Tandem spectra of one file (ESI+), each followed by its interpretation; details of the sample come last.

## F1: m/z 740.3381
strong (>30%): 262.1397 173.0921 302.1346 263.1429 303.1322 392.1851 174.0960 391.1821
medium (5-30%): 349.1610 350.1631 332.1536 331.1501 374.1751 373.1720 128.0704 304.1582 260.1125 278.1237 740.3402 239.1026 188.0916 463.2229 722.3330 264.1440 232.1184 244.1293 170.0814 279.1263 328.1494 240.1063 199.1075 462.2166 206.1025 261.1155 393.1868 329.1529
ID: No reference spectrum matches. No confident formula. Fragments with one fitting formula: 173.0921 C7H13N2O3+, 170.0814 C8H12NO3+, 128.0704 C6H10NO2+. Observed at 9.7 min.

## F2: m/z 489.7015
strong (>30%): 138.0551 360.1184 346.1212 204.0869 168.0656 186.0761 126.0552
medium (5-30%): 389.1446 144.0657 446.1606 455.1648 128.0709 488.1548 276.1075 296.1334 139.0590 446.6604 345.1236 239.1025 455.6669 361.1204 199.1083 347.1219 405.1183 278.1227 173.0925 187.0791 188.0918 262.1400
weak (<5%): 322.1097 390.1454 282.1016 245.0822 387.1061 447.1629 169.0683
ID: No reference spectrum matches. No confident formula. Fragments with one fitting formula: 173.0925 C7H13N2O3+, 168.0656 C8H10NO3+, 144.0657 C6H10NO3+, 138.0551 C7H8NO2+, 128.0709 C6H10NO2+, 126.0552 C6H8NO2+. Observed at 9.7 min.

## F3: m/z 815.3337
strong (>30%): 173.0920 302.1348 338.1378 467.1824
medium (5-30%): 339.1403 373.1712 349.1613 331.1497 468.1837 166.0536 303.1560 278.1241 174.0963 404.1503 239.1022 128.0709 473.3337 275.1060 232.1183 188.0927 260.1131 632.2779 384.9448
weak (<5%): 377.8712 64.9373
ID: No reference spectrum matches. No confident formula. Fragments with one fitting formula: 173.0920 C7H13N2O3+, 128.0709 C6H10NO2+. Observed at 9.0 min.

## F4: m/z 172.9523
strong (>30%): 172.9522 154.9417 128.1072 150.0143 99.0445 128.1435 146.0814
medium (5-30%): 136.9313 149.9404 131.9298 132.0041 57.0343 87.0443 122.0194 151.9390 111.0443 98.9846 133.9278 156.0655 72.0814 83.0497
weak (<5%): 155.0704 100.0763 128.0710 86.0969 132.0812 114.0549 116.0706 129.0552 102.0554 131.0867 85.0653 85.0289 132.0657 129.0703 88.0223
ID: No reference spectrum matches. No confident formula. Mass differences fit H2O to 154.9417. Observed at 10.3 min.

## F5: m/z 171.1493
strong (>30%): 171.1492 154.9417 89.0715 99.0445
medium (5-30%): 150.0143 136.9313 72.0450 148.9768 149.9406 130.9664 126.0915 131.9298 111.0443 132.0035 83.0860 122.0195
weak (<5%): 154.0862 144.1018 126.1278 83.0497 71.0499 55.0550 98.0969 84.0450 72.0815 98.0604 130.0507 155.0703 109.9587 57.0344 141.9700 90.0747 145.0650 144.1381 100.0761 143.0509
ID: C9H19N2O+; most likely C9H18N2O as [M+H]+. No structure assigned. Much of the strong signal is not assigned to this ion. Observed at 9.5 min.

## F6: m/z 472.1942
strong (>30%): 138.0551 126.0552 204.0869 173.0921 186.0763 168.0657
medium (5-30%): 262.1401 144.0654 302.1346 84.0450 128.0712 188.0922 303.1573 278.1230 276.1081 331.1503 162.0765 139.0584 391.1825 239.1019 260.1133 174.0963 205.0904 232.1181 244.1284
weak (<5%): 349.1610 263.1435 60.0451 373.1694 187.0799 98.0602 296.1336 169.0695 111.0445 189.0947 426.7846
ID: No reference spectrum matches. No confident formula. Fragments with one fitting formula: 173.0921 C7H13N2O3+, 168.0657 C8H10NO3+, 162.0765 C6H12NO4+, 144.0654 C6H10NO3+, 138.0551 C7H8NO2+, 128.0712 C6H10NO2+, 126.0552 C6H8NO2+, 84.0450 C4H6NO+. Commonly read as 84.0450 (glutamate or glutamine fragment), though other structures fit. Observed at 10.8 min.

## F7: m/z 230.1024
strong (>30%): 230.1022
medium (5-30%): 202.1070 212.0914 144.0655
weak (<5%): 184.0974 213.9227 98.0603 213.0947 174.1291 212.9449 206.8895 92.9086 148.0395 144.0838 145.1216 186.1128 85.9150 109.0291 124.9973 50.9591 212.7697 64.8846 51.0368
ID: C10H16NO5+; most likely C10H15NO5 as [M+H]+. No structure assigned. Observed at 9.5 min.
Peak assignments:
  98.0603 = C5H8NO+ (loss of C5H8O4)
  109.0291 = C6H5O2+ (loss of C4H11NO3)
  144.0655 = C6H10NO3+ (loss of C4H6O2)
  148.0395 = C8H6NO2+ (loss of C2H10O3)
  184.0974 = C9H14NO3+ (loss of CH2O2)
  186.1128 = C9H16NO3+ (loss of CO2)
  202.1070 = C9H16NO4+ (loss of CO)
  212.0914 = C10H14NO4+ (loss of H2O)
  230.1022 = C10H16NO5+ (precursor)

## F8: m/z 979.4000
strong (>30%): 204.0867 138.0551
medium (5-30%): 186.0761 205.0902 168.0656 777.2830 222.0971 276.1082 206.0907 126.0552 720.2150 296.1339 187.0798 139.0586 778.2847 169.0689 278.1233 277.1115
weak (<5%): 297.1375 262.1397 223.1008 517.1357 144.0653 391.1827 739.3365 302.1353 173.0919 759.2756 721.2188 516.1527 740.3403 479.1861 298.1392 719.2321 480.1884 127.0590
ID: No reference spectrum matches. No confident formula. Fragments with one fitting formula: 168.0656 C8H10NO3+, 138.0551 C7H8NO2+, 126.0552 C6H8NO2+. Observed at 9.7 min.

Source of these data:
Organism: Clostridium difficile
MS platform: UHPLC dionex 3000- qExactive Focus
Material: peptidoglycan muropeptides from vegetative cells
Strain: 630Δerm
Medium: sporulation medium
Time: 6 h exponential growth
Genotype: csfV ΔpgdA double mutant
Data set: 2020 LCMS CdifficilePGs deacetylation
